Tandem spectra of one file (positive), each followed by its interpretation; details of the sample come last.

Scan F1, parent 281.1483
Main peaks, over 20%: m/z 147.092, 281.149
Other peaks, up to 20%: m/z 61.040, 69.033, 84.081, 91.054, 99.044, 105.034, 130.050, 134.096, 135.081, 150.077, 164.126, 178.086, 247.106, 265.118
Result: Candidate ion formulas, none certain: C14H21N2O4+ 0.35. By mass alone: 150.077 C6H8N5+, 147.092 C9H11N2+, 134.096 C9H12N+, 130.050 C5H8NO3+, 99.044 C5H7O2+, 91.054 C7H7+. It comes off at 1.5 min.

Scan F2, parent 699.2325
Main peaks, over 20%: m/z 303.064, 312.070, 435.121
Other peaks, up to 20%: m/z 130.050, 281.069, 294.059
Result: Candidate ion formulas, none certain: C22H44N4O19P+ 0.09. By mass alone: 130.050 C5H8NO3+. It comes off at 1.6 min.

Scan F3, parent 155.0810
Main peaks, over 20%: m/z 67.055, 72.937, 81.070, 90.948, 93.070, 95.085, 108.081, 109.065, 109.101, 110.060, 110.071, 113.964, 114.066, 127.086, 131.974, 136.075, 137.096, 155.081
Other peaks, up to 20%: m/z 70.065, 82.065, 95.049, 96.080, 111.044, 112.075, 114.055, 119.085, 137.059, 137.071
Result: Best ion formula, uncertain: C7H11N2O2+. It comes off at 1.7 min.

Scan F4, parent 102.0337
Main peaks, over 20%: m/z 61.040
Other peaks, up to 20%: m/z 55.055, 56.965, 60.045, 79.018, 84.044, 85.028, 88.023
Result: No confident match or formula. It comes off at 1.8 min.

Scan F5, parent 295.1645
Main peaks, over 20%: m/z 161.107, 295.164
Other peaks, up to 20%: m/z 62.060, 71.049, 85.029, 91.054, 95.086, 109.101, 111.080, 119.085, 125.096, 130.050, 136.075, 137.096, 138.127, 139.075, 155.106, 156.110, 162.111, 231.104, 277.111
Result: Candidate ion formulas, none certain: C15H23N2O4+ 0.49. By mass alone: 161.107 C10H13N2+, 138.127 C9H16N+, 130.050 C5H8NO3+, 119.085 C9H11+, 109.101 C8H13+, 91.054 C7H7+, 85.029 C4H5O2+. It comes off at 1.9 min.

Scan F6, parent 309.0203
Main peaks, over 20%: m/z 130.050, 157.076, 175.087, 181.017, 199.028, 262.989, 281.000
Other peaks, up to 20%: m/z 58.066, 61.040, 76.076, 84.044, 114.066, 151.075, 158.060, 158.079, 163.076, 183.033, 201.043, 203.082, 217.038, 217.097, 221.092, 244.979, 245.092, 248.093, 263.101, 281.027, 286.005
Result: Likely calcium adduct ion: CaC11H13N2O4S+. It comes off at 1.9 min.

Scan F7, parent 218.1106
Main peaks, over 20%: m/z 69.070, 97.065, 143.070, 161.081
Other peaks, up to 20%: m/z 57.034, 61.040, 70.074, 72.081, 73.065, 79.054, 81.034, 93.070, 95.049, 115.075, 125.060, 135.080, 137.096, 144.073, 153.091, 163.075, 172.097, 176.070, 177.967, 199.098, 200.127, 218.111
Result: Best ion formula, uncertain: C10H17O5+. The selected precursor is its M+1 isotope peak. It comes off at 2.0 min.

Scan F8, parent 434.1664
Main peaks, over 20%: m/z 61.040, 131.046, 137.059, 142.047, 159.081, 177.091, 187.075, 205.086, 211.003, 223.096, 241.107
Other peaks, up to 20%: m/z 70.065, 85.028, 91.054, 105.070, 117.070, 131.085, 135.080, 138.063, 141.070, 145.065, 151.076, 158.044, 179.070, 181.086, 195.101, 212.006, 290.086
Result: By mass alone: 141.070 C11H9+, 135.080 C9H11O+, 131.085 C10H11+, 117.070 C9H9+, 85.028 C4H5O2+. It comes off at 2.0 min.

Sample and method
Organism: Homo sapiens
Instrument: Q Exactive
Method: C18 RP-UHPLC, positive mode, Q Exactive
Material: urine
Study: IIN - Seed Urine Data
Repository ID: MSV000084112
